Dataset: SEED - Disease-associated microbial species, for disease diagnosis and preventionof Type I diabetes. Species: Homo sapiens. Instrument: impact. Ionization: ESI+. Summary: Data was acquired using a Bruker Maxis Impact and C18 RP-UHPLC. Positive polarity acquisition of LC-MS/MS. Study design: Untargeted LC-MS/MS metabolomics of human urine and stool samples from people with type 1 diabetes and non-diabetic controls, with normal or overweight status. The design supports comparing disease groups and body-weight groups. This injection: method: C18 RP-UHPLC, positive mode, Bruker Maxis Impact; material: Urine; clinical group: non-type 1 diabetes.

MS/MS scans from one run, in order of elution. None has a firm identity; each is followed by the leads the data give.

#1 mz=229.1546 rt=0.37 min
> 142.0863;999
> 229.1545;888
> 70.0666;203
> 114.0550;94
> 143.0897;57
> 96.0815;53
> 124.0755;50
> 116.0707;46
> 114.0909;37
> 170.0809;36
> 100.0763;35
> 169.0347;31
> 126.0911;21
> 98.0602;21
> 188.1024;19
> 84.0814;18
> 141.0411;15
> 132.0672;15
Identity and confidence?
Tentatively Tmap, CC(C(=O)N1CCCC1C(=O)[O-])[N+](C)(C)C (C11H21N2O3, [M]+). Estimated probability 0.65.
Peaks:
  96.0815 = C6H10N+
  114.0550 = C5H8NO2+
  116.0707 = C5H10NO2+
  124.0755 = C7H10NO+
  142.0863 = C7H12NO2+ (C4H9NO lost)
  229.1545 = C11H21N2O3+ (precursor)
Possible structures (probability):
  0.65 Tmap, CC(C(=O)N1CCCC1C(=O)[O-])[N+](C)(C)C as [M]+
  0.03 C[N+](C)(C)CCC(=O)N1CCCC1C(=O)O as [M]+ (in silico)
  0.32 not listed

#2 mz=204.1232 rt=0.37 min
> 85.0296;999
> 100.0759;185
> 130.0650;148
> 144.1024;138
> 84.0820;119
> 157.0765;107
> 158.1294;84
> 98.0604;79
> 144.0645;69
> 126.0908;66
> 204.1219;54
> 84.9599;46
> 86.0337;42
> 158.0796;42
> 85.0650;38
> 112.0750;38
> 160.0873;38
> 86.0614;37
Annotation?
Composition C9H18NO4+; not identified further. A better scan would help confirm this.

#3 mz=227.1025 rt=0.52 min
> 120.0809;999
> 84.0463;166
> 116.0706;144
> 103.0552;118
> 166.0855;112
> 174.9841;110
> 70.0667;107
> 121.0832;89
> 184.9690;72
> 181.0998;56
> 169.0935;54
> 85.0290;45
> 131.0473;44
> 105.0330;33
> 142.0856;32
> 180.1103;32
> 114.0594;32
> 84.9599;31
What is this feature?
Likely formula C10H14N2O4 ([M+H]+, ion C10H15N2O4+). Likely class: Carboxylic acids and derivatives. A better scan would help confirm this. Estimated probability 0.89.
Peaks:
  85.0290 = C4H5O2+
  103.0552 = C8H7+
  116.0706 = C5H10NO2+
  120.0809 = C8H10N+
  166.0855 = C9H12NO2+ (CH3NO2 lost)

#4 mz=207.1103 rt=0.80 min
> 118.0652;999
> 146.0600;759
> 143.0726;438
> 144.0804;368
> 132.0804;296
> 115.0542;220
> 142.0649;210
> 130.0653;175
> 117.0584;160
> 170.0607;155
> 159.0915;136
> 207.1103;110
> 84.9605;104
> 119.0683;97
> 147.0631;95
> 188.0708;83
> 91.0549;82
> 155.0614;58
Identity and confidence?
Composition C9H16N2NaO2+; not identified further. This ion alone may not settle the call. Much of the strong signal is not assigned to this ion.

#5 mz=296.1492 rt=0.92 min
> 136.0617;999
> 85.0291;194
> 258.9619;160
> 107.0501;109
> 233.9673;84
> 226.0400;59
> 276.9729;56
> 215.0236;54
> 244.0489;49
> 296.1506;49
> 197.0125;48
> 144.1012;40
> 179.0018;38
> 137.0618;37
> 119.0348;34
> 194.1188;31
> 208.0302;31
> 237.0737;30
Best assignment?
Best ion formula, uncertain: C15H22NO5+. A better scan would help confirm this.

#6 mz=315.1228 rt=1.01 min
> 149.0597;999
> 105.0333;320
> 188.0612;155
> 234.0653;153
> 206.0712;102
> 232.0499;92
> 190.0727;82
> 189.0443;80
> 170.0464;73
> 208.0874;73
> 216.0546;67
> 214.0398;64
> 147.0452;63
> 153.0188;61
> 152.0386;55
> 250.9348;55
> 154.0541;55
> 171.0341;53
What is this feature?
[M+H]+ of C18H18O5; probably Diethylene glycol dibenzoate, O=C(OCCOCCOC(=O)c1ccccc1)c1ccccc1 or a near isomer. Estimated probability 0.74.
Peaks:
  105.0333 = C7H5O+
  147.0452 = C9H7O2+
  149.0597 = C9H9O2+
  153.0188 = C7H5O4+
Possible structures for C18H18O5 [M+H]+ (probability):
  0.45 Diethylene glycol dibenzoate, O=C(OCCOCCOC(=O)c1ccccc1)c1ccccc1
  0.55 not listed

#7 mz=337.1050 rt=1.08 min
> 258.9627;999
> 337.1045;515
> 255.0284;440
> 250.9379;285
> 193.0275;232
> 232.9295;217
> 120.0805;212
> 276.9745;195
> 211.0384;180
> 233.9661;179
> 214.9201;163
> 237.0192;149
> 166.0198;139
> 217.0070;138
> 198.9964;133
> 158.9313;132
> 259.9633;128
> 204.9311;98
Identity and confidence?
Low-mass fragments fit 120.0805 C8H10N+. Possible markers: 120.0805 (phenylalanine immonium). No formula scored well. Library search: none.

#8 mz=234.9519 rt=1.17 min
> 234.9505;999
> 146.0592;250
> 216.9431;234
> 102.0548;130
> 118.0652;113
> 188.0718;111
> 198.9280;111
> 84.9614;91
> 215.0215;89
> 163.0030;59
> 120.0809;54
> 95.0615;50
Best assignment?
No formula scored well. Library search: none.

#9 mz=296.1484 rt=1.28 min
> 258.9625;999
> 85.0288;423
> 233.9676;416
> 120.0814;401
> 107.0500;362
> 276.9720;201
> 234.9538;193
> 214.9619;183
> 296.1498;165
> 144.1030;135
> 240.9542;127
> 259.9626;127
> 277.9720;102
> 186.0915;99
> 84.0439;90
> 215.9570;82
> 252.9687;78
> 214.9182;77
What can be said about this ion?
Low-mass fragments fit 120.0814 C8H10N+, 85.0288 C4H5O2+, 84.0439 C4H6NO+. Possible markers: 120.0814 (phenylalanine immonium). No formula scored well. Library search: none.

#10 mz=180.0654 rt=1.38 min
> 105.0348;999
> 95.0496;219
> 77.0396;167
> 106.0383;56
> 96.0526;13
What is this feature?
Composition C9H10NO3+; not identified further. A better scan would help confirm this.

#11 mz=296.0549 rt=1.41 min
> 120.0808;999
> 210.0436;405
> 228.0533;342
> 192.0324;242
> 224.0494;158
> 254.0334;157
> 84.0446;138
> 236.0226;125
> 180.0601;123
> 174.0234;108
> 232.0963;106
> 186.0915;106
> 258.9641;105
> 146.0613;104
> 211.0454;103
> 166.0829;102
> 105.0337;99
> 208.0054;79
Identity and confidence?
Likely calcium adduct ion: CaC10H14N3O5+. Estimated probability 0.51.

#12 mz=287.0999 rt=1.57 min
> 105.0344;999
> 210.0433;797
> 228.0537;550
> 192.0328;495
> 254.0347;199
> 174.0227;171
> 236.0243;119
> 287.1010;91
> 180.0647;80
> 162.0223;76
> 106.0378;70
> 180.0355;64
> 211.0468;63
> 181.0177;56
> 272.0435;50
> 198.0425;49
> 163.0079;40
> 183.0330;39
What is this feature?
Composition C13H16N2NaO4+; not identified further. A better scan would help confirm this. Much of the strong signal is not assigned to this ion.

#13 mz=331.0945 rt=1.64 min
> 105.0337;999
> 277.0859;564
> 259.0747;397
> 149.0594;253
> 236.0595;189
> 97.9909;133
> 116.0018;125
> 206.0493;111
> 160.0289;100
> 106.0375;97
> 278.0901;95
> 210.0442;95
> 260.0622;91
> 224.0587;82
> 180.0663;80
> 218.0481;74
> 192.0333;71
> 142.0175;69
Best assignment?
Likely calcium adduct ion: CaC12H21NO7+. Estimated probability 0.54.

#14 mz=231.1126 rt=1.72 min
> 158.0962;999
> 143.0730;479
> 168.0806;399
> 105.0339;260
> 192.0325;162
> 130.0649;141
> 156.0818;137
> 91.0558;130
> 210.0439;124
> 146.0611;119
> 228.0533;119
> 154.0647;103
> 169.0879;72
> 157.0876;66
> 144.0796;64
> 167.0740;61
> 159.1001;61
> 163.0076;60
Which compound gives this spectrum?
[M+H]+ of C13H14N2O2, probably Tetrahydroharman-3-carboxylic acid, CC1NC(C(=O)O)Cc2c1[nH]c1ccccc21. Likely class: Harmala alkaloids. A better scan would help confirm this. Estimated probability 0.80.
Peaks:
  105.0339 = C7H5O+
  130.0649 = C9H8N+ indolylmethyl (quinolinium)
  143.0730 = C10H9N+•
  146.0611 = C9H8NO+ (C4H7NO lost)
  154.0647 = C11H8N+ (C2H7NO2 lost)
  156.0818 = C11H10N+ (C2H5NO2 lost)
  158.0962 = C11H12N+ (C2H3NO2 lost)
  168.0806 = C12H10N+ (CH5NO2 lost)
Possible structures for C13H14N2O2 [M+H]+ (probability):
  0.80 Tetrahydroharman-3-carboxylic acid, CC1NC(C(=O)O)Cc2c1[nH]c1ccccc21
  0.20 not listed

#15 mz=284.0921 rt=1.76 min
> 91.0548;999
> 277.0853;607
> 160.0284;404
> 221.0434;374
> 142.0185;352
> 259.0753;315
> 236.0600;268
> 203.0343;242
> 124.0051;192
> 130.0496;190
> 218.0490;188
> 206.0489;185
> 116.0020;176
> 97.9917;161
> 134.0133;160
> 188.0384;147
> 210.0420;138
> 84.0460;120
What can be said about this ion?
Low-mass fragments fit 130.0496 C5H8NO3+, 91.0548 C7H7+. Possible markers: 91.0548 (benzyl or tropylium). No formula scored well. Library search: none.
